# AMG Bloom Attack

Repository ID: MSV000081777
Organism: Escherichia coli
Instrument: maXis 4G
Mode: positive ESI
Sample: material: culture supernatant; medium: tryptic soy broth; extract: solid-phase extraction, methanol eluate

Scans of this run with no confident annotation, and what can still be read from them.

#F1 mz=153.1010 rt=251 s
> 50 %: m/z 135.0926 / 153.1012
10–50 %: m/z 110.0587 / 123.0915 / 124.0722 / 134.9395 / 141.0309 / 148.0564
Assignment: Best ion formula, uncertain: C8H13N2O+. This scan alone may not settle the call.

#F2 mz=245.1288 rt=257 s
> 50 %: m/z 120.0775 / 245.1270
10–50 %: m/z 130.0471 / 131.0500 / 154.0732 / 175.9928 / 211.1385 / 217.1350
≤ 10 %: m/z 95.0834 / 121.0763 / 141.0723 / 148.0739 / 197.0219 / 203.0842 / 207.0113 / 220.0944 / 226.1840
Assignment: Peaks explained: 148.0739 C9H10NO+, 121.0763 C7H9N2+. Ion formula C14H17N2O2+; adduct and structure open.

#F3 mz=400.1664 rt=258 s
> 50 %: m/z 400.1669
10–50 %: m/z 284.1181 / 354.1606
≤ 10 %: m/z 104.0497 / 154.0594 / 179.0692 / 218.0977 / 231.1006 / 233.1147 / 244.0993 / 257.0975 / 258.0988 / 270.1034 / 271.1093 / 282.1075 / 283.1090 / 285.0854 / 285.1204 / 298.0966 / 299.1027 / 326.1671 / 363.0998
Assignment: Losses from the precursor: CH2O2 to 354.1606. Assigned ions: 354.1606 C20H21FN3O2+, 285.0854 C15H13N2O4+, 257.0975 C16H14FO2+. Best ion formula, uncertain: C21H23FN3O4+.
Structure candidates for C21H22FN3O4 [M+H]+, most likely first: CCOC(=O)c1cc2c(Nc3ccc(F)c(OCC)c3)cc(NC(C)=O)cc2[nH]1 0.29; COc1ccc(F)cc1-c1ccnc2[nH]c(C3CN(C(=O)O)C(C)(C)CO3)cc12 0.05; COc1cc(F)ccc1-c1ccnc2[nH]c(C3CN(C(=O)O)C(C)(C)CO3)cc12 0.04; not listed 0.62

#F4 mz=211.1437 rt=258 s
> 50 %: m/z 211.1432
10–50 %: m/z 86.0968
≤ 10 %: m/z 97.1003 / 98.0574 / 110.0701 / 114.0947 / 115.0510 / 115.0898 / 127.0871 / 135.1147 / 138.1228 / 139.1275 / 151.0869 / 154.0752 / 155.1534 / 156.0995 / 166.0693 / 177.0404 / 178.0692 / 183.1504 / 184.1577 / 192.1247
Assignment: Peaks explained: 155.1534 C9H19N2+, 86.0968 C5H12N+. Tentatively Cyclo(proline-leucine), CC(C)CC1NC(=O)C2CCCN2C1=O or a related isomer (C11H18N2O2, [M+H]+).

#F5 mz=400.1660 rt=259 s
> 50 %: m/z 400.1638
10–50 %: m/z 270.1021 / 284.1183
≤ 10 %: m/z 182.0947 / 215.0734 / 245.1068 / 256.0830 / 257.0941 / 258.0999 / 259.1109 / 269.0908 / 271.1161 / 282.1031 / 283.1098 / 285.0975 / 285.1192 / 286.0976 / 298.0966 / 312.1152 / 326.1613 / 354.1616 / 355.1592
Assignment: Fragments: 354.1616 C20H21FN3O2+, 283.1098 C18H16FO2+, 182.0947 C13H12N+. Best ion formula, uncertain: C21H23FN3O4+.
Structure candidates for C21H22FN3O4 [M+H]+, most likely first: COc1ccc(F)cc1-c1ccnc2[nH]c(C3CN(C(=O)O)C(C)(C)CO3)cc12 0.18; COc1cc(F)ccc1-c1ccnc2[nH]c(C3CN(C(=O)O)C(C)(C)CO3)cc12 0.08; CCOC(=O)c1cc2c(Nc3ccc(F)c(OCC)c3)cc(NC(C)=O)cc2[nH]1 0.06; not listed 0.68

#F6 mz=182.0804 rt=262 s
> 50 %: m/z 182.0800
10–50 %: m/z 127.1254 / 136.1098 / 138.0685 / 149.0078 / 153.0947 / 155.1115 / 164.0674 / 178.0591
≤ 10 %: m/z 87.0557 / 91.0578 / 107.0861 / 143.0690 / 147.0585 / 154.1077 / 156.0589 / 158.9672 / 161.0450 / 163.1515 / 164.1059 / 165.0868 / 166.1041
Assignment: Best ion formula, uncertain: C9H12NO3+. This scan alone may not settle the call.

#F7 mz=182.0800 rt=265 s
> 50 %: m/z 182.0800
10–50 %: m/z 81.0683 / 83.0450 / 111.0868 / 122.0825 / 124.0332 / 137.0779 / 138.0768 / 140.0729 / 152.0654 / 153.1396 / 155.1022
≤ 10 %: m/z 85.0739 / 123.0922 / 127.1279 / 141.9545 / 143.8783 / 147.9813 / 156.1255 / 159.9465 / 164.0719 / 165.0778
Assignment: Best ion formula, uncertain: C9H12NO3+. This scan alone may not settle the call.

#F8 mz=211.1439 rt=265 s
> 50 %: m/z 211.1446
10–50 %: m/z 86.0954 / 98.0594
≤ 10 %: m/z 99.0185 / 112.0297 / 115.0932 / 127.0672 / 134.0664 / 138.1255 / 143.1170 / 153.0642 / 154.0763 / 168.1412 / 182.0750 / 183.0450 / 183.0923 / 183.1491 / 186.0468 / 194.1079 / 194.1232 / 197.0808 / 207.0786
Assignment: Assigned ions: 98.0594 C5H8NO+, 86.0954 C5H12N+. Tentatively Cyclo(proline-leucine), CC(C)CC1NC(=O)C2CCCN2C1=O or a related isomer (C11H18N2O2, [M+H]+). Likely class: Carboxylic acids and derivatives.
Structure candidates for C11H18N2O2 [M+H]+, most likely first: Cyclo(proline-leucine), CC(C)CC1NC(=O)C2CCCN2C1=O 0.34; not listed 0.66

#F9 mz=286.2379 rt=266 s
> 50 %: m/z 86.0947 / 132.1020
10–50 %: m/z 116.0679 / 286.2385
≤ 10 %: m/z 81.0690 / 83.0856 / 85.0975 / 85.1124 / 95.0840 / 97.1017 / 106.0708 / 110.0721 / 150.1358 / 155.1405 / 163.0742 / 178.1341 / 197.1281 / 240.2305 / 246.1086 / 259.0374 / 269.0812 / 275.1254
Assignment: Fragment formulas: 132.1020 C6H14NO2+, 86.0947 C5H12N+. Tentatively 2-(decanoylamino)hexanoic acid, CCCCCCCCCC(=O)NC(CCCC)C(=O)O or a related isomer (C16H31NO3, [M+H]+). Likely class: Carboxylic acids and derivatives.
Structure candidates for C16H31NO3 [M+H]+, most likely first: Leu-C10:0, CCCCCCCCCC(=O)NC(CC(C)C)C(=O)O 0.30; 2-(decanoylamino)hexanoic acid, CCCCCCCCCC(=O)NC(CCCC)C(=O)O 0.04; 2-(decanoylamino)-3-methylpentanoic acid, CCCCCCCCCC(=O)NC(C(=O)O)C(C)CC (in silico) 0.03; not listed 0.63

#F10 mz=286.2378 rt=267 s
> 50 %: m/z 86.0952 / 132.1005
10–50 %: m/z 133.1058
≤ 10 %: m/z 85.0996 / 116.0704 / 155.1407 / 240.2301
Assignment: Fragments: 240.2301 C15H30NO+, 132.1005 C6H14NO2+, 86.0952 C5H12N+. Tentatively 2-(decanoylamino)hexanoic acid, CCCCCCCCCC(=O)NC(CCCC)C(=O)O or a related isomer (C16H31NO3, [M+H]+).
Structure candidates for C16H31NO3 [M+H]+, most likely first: Leu-C10:0, CCCCCCCCCC(=O)NC(CC(C)C)C(=O)O 0.30; 2-(decanoylamino)hexanoic acid, CCCCCCCCCC(=O)NC(CCCC)C(=O)O 0.04; 2-(decanoylamino)-3-methylpentanoic acid, CCCCCCCCCC(=O)NC(C(=O)O)C(C)CC (in silico) 0.03; not listed 0.63

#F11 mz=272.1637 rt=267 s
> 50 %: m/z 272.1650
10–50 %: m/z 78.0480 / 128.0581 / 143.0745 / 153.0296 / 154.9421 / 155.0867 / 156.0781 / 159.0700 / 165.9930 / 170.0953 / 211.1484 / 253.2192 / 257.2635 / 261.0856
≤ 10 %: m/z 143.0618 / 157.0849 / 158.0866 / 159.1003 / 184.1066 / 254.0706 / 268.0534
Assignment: Best ion formula, uncertain: C17H22NO2+.

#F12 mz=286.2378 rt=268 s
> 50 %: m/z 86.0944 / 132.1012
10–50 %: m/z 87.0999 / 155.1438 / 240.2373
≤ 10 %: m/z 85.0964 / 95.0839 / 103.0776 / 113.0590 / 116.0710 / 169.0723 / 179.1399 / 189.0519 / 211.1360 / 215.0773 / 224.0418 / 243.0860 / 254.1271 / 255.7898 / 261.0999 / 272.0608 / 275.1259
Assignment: Ion formula C16H32NO3+; adduct and structure open. This scan alone may not settle the call.

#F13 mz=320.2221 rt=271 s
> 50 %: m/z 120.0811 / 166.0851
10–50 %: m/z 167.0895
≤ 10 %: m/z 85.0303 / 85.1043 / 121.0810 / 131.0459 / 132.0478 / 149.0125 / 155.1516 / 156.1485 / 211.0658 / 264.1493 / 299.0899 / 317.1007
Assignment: Tentatively Phe-C10:0, CCCCCCCCCC(=O)NC(Cc1ccccc1)C(=O)O or a related isomer (C19H29NO3, [M+H]+). This scan alone may not settle the call.
Structure candidates for C19H29NO3 [M+H]+, most likely first: Phe-C10:0, CCCCCCCCCC(=O)NC(Cc1ccccc1)C(=O)O 0.41; not listed 0.59

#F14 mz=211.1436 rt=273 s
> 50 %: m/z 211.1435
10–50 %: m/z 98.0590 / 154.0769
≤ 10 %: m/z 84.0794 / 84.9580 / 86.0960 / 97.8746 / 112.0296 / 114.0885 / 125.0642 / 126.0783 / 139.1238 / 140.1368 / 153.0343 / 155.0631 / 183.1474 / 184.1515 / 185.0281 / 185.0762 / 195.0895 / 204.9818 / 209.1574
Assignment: Losses from the precursor: CO to 183.1474. Assigned ions: 183.1474 C10H19N2O+, 98.0590 C5H8NO+, 86.0960 C5H12N+, 84.0794 C5H10N+. Tentatively Cyclo(proline-leucine), CC(C)CC1NC(=O)C2CCCN2C1=O or a related isomer (C11H18N2O2, [M+H]+).

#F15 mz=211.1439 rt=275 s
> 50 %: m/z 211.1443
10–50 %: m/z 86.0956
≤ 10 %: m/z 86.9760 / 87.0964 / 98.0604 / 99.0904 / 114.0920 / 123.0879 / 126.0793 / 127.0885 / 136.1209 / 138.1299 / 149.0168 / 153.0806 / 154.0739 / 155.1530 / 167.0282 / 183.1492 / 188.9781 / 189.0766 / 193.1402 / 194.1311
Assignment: Fragment formulas: 183.1492 C10H19N2O+, 155.1530 C9H19N2+, 98.0604 C5H8NO+, 86.0956 C5H12N+. Tentatively Cyclo(proline-leucine), CC(C)CC1NC(=O)C2CCCN2C1=O or a related isomer (C11H18N2O2, [M+H]+).
Structure candidates for C11H18N2O2 [M+H]+, most likely first: Cyclo(proline-leucine), CC(C)CC1NC(=O)C2CCCN2C1=O 0.61; not listed 0.39

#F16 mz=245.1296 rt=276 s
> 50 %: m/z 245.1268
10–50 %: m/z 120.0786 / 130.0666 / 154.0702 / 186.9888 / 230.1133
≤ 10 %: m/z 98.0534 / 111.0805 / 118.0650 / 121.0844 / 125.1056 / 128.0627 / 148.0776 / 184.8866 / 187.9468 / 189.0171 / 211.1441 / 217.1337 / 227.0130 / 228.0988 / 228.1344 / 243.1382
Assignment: Losses from the precursor: CO to 217.1337. Fragment formulas: 217.1337 C13H17N2O+, 118.0650 C8H8N+. Best ion formula, uncertain: C14H17N2O2+.

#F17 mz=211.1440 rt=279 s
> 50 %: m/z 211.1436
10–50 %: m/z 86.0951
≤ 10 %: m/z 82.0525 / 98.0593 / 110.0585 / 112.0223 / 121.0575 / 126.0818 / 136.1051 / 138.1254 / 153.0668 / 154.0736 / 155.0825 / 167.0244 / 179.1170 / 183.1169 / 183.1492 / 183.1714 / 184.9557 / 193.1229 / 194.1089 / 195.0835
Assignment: Losses from the precursor: CH4O to 179.1170. Tentatively Cyclo(proline-leucine), CC(C)CC1NC(=O)C2CCCN2C1=O or a related isomer (C11H18N2O2, [M+H]+).
Structure candidates for C11H18N2O2 [M+H]+, most likely first: Cyclo(proline-leucine), CC(C)CC1NC(=O)C2CCCN2C1=O 0.57; CCCCC1NC(=O)C2CCCN2C1=O 0.04; not listed 0.39

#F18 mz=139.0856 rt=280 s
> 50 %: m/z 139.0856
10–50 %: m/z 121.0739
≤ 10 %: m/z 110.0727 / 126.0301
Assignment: Losses from the precursor: H2O to 121.0739. Best ion formula, uncertain: C7H11N2O+. This scan alone may not settle the call.

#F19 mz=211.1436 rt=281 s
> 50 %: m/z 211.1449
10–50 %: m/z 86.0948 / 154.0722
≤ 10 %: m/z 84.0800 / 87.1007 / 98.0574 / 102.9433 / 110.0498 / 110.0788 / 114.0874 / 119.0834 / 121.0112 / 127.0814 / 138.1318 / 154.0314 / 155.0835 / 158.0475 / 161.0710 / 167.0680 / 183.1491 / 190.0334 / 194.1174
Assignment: Low-mass fragments fit 86.0948 C5H12N+, 84.0800 C5H10N+. Possible markers: 86.0948 (leucine or isoleucine immonium). Formula: undetermined. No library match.

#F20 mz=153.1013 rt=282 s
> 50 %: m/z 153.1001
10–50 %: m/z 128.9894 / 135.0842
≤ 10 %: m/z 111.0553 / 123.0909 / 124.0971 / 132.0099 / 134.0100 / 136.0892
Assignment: Losses from the precursor: CH2O to 123.0909. Best ion formula, uncertain: C8H13N2O+. This scan alone may not settle the call.

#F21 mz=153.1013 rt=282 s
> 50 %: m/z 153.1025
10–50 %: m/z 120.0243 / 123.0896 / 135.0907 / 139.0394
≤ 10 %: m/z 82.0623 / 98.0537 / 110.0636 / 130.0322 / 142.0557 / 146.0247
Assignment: Losses from the precursor: H2O to 135.0907, CH2O to 123.0896. Assigned ions: 135.0907 C8H11N2+, 123.0896 C7H11N2+. Best ion formula, uncertain: C8H13N2O+.

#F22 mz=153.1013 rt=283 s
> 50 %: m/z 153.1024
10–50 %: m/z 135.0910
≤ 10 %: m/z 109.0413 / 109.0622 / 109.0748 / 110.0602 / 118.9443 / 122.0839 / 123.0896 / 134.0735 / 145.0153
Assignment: Losses from the precursor: H2O to 135.0910, CH2O to 123.0896. Peaks explained: 135.0910 C8H11N2+, 109.0748 C6H9N2+. Best ion formula, uncertain: C8H13N2O+.
